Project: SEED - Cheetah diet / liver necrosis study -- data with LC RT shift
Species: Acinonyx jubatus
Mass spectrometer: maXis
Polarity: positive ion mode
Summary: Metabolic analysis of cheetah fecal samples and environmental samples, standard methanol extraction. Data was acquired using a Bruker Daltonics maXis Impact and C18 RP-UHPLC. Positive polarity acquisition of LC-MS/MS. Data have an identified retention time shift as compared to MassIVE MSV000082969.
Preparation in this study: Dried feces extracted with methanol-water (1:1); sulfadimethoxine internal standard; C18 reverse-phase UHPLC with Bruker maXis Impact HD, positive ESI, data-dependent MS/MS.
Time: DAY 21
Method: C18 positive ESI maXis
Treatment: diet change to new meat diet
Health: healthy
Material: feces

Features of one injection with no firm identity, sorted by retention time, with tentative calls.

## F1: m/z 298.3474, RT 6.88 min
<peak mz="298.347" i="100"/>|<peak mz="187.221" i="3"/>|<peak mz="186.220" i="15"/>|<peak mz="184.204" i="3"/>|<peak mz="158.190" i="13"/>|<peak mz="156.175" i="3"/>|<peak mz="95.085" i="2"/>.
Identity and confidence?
The ion is C20H44N+. A better scan would help confirm this.

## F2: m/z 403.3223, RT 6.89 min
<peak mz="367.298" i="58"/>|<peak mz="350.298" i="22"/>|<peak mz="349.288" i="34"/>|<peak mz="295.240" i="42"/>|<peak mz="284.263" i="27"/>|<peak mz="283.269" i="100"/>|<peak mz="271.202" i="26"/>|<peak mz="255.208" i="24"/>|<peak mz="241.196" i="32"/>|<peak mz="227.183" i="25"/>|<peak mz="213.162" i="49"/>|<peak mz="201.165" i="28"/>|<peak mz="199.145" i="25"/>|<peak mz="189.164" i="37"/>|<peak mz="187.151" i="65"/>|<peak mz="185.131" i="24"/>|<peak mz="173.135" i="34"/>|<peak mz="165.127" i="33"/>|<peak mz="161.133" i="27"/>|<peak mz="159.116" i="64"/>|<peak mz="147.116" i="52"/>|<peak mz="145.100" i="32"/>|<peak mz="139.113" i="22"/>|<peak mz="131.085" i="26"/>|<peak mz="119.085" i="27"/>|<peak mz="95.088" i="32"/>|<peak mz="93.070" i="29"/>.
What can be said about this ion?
The ion is C26H43O3+. A better scan would help confirm this.

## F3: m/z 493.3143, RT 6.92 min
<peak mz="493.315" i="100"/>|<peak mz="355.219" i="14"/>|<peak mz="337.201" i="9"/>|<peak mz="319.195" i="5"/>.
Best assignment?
Best ion formula, uncertain: C26H46NaO7+. A better scan would help confirm this.

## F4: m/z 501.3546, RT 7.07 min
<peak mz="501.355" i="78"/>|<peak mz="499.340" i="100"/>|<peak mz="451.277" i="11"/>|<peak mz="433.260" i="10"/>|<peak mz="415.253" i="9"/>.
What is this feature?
The ion is C29H50NaO5+. Another ion of the same compound would help confirm this.

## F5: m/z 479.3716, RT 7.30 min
<peak mz="426.346" i="16"/>|<peak mz="425.340" i="30"/> C29H45O2+ loss of 3 H2O|<peak mz="345.239" i="26"/>|<peak mz="339.228" i="11"/>|<peak mz="231.135" i="10"/>|<peak mz="221.116" i="18"/>|<peak mz="219.105" i="10"/>|<peak mz="217.120" i="17"/>|<peak mz="207.098" i="10"/>|<peak mz="205.122" i="12"/> C13H17O2+|<peak mz="204.112" i="12"/>|<peak mz="203.107" i="70"/> C13H15O2+|<peak mz="191.106" i="24"/> C12H15O2+|<peak mz="189.090" i="29"/> C12H13O2+|<peak mz="181.085" i="54"/> C10H13O3+|<peak mz="179.069" i="12"/>|<peak mz="177.092" i="16"/>|<peak mz="176.078" i="12"/>|<peak mz="175.077" i="38"/>|<peak mz="165.091" i="100"/> C10H13O2+|<peak mz="152.078" i="14"/>|<peak mz="151.075" i="85"/> C9H11O2+|<peak mz="139.070" i="13"/>|<peak mz="137.061" i="10"/>|<peak mz="136.085" i="11"/>|<peak mz="135.079" i="18"/>|<peak mz="109.100" i="14"/>|<peak mz="95.087" i="10"/>.
Which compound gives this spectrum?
Best ion formula, uncertain: C29H51O5+. Another ion of the same compound would help confirm this.

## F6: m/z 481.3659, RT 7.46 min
<peak mz="481.366" i="100"/> precursor|<peak mz="443.352" i="10"/> C29H47O3+ loss of CH3Na|<peak mz="441.375" i="16"/>|<peak mz="424.365" i="12"/>|<peak mz="423.362" i="29"/> C30H47O+ loss of H3NaO2|<peak mz="383.329" i="9"/> C25H44NaO+ loss of C5H6O2|<peak mz="247.206" i="13"/> C17H27O+|<peak mz="229.196" i="15"/> C17H25+|<peak mz="221.190" i="14"/> C15H25O+|<peak mz="219.175" i="13"/> C15H23O+|<peak mz="217.197" i="12"/>|<peak mz="215.180" i="21"/> C16H23+|<peak mz="205.125" i="15"/>|<peak mz="203.178" i="24"/>|<peak mz="201.164" i="12"/> C15H21+|<peak mz="189.164" i="20"/> C14H21+|<peak mz="177.091" i="10"/> C11H13O2+|<peak mz="175.147" i="15"/> C13H19+|<peak mz="165.091" i="77"/> C10H13O2+|<peak mz="163.148" i="32"/> C12H19+|<peak mz="161.133" i="20"/> C12H17+|<peak mz="159.115" i="13"/>|<peak mz="149.132" i="11"/> C11H17+|<peak mz="135.117" i="20"/> C10H15+|<peak mz="123.116" i="18"/> C9H15+|<peak mz="121.102" i="12"/> C9H13+|<peak mz="109.102" i="14"/>|<peak mz="95.086" i="18"/> C7H11+.
What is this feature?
C30H50NaO3+; most likely C30H50O3 as [M+Na]+. No structure assigned.

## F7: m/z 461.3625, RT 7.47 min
<peak mz="444.361" i="4"/>|<peak mz="443.354" i="4"/> C29H47O3+ loss of H2O|<peak mz="425.338" i="5"/>|<peak mz="233.155" i="5"/>|<peak mz="219.137" i="5"/> C14H19O2+|<peak mz="205.122" i="18"/> C13H17O2+|<peak mz="191.109" i="9"/>|<peak mz="177.090" i="6"/> C11H13O2+|<peak mz="166.095" i="11"/>|<peak mz="165.091" i="100"/> C10H13O2+|<peak mz="163.112" i="12"/> C11H15O+|<peak mz="149.132" i="6"/> C11H17+|<peak mz="149.095" i="13"/> C10H13O+|<peak mz="137.094" i="11"/>|<peak mz="135.117" i="4"/> C10H15+|<peak mz="123.118" i="7"/>|<peak mz="121.101" i="6"/> C9H13+|<peak mz="109.101" i="9"/> C8H13+|<peak mz="107.085" i="4"/> C8H11+|<peak mz="105.070" i="5"/> C8H9+|<peak mz="95.087" i="7"/>|<peak mz="81.072" i="6"/>.
Best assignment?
Tentatively 13'-carboxy-alpha-tocopherol, Cc1c(C)c2c(c(C)c1O)CCC(C)(CCCC(C)CCCC(C)CCCC(C)C(=O)O)O2 or a related isomer (C29H48O4, [M+H]+). Class: Prenol lipids.
Possible structures for C29H48O4 [M+H]+ (probability): 13'-carboxy-alpha-tocopherol, Cc1c(C)c2c(c(C)c1O)CCC(C)(CCCC(C)CCCC(C)CCCC(C)C(=O)O)O2, p=0.53 | other, p=0.47

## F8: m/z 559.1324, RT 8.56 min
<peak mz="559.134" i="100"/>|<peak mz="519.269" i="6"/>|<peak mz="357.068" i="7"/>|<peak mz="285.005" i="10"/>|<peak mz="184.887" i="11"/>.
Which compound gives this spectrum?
C25H27N4O7S2+; most likely C25H26N4O7S2 as [M+H]+. No structure assigned. A better scan would help confirm this.
Possible structures for C25H26N4O7S2 [M+H]+ (probability): COc1cccc(C=NNC(=O)C2CN(S(=O)(=O)c3ccccc3)CCN2S(=O)(=O)c2ccccc2)c1O, p=0.26 | COc1cc(C=NNC(=O)C2CN(S(=O)(=O)c3ccccc3)CCN2S(=O)(=O)c2ccccc2)ccc1O, p=0.07 | other, p=0.67

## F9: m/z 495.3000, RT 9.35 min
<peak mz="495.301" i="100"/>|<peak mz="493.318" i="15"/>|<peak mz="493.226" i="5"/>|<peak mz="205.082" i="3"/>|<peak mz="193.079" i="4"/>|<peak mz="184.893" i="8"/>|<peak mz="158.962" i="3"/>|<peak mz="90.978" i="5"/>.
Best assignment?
Best ion formula, uncertain: C33H39N2O2+. A better scan would help confirm this.

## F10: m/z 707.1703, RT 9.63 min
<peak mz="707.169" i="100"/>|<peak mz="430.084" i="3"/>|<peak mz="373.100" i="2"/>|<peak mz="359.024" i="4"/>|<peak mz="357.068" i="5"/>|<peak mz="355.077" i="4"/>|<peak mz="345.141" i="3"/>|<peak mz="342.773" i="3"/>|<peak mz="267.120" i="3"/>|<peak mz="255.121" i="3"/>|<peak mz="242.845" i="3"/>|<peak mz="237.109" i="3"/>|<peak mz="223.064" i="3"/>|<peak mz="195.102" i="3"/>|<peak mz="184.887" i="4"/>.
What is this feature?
Likely siloxane background ion. A better scan would help confirm this.

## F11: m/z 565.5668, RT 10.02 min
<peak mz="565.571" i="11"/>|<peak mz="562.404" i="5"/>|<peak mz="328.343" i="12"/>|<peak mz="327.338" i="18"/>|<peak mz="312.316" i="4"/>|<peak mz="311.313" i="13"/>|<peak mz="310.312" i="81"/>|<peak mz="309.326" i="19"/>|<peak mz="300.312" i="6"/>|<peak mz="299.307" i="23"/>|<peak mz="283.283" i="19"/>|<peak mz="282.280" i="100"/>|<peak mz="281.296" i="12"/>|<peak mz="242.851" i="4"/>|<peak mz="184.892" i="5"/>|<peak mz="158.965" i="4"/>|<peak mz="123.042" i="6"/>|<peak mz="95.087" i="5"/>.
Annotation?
The ion is C36H73N2O2+.

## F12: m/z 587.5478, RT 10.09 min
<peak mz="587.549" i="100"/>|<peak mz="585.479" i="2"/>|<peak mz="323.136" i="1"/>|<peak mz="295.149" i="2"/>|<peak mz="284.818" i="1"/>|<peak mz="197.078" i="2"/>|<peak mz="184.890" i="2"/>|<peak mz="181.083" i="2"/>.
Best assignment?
The ion is C36H72N2NaO2+. Another ion of the same compound would help confirm this.

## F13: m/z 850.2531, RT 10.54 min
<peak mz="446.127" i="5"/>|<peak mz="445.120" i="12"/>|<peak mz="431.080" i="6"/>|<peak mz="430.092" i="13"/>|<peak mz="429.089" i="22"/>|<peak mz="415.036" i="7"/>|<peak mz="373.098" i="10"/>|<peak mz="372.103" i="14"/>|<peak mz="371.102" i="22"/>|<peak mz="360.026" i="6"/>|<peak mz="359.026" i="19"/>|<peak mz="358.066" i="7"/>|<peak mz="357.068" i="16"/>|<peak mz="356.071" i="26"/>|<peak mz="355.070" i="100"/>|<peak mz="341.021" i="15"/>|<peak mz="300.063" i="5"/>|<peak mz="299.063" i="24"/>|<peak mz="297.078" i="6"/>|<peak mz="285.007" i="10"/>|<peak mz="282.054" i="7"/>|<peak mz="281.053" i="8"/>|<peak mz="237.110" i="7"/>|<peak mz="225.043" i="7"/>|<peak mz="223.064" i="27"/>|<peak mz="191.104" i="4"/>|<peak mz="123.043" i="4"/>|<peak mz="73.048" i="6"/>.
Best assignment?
Likely siloxane background ion.

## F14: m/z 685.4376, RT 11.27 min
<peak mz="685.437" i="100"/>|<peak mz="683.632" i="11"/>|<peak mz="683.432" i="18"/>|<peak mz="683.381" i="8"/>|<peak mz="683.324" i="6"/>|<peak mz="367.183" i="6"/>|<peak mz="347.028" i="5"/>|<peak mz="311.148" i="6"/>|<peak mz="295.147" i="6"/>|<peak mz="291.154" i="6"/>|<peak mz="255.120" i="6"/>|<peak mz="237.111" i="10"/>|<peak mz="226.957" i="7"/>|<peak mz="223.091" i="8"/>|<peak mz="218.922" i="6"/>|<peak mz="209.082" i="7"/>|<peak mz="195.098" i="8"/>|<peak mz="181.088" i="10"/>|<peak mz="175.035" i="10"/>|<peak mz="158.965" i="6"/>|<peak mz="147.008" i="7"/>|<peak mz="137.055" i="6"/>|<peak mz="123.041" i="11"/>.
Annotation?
Best ion formula, uncertain: C42H63NaO4P+. Another ion of the same compound would help confirm this.

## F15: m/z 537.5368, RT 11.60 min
<peak mz="299.305" i="17"/> C18H39N2O+|<peak mz="283.282" i="24"/>|<peak mz="282.280" i="100"/> C18H36NO+|<peak mz="281.298" i="16"/>.
What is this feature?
C34H69N2O2+; most likely C34H68N2O2 as [M+H]+. No structure assigned. A better scan would help confirm this.
Possible structures for C34H68N2O2 [M+H]+ (probability): N-[2-(hexadecanoylamino)ethyl]hexadecanamide, CCCCCCCCCCCCCCCC(=O)NCCNC(=O)CCCCCCCCCCCCCCC, p=0.32 | 2-hexyl-N-[2-(2-hexyldecanoylamino)ethyl]decanamide, CCCCCCCCC(CCCCCC)C(=O)NCCNC(=O)C(CCCCCC)CCCCCCCC, p=0.05 | other, p=0.63

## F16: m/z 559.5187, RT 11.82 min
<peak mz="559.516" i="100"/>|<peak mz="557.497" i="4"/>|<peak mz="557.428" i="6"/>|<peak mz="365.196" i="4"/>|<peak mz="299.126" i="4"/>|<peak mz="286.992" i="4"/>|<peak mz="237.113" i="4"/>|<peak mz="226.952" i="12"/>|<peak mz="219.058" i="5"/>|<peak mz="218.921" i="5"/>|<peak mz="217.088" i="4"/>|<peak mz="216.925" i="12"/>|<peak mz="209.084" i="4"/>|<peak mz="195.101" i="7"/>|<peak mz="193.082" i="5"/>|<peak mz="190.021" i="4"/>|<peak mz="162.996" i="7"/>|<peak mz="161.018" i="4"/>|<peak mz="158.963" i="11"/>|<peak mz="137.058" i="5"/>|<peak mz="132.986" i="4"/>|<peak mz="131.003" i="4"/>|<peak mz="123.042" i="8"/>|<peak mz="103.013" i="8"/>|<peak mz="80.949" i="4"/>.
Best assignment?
Likely inorganic or metal-containing ion. A better scan would help confirm this.

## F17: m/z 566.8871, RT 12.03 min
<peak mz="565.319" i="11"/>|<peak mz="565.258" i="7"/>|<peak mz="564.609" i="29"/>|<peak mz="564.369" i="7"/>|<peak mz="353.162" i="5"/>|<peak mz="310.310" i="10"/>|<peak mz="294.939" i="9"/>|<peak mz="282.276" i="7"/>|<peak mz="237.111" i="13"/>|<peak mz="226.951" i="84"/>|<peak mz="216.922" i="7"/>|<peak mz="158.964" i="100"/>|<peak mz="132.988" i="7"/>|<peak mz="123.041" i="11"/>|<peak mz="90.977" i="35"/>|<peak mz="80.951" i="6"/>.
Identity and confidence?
Likely inorganic or metal-containing ion.

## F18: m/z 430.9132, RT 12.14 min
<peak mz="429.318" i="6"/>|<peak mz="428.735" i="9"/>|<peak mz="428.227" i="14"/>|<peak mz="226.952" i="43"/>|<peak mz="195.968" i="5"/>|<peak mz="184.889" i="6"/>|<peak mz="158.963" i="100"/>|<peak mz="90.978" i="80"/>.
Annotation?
Likely salt cluster ion: C6H6O12Na7+.

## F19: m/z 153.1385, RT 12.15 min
<peak mz="153.139" i="100"/> precursor|<peak mz="137.107" i="3"/> C8H13N2+ loss of CH4|<peak mz="135.092" i="2"/>|<peak mz="125.106" i="11"/> C7H13N2+ loss of C2H4|<peak mz="124.096" i="2"/>|<peak mz="111.091" i="4"/> C6H11N2+ loss of C3H6|<peak mz="109.077" i="4"/> C6H9N2+ loss of C3H8|<peak mz="108.078" i="2"/>|<peak mz="98.085" i="4"/>|<peak mz="97.073" i="2"/>|<peak mz="96.081" i="8"/> C6H10N+ loss of C3H7N.
What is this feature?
The ion is C9H17N2+. Class: Azepanes. A better scan would help confirm this.
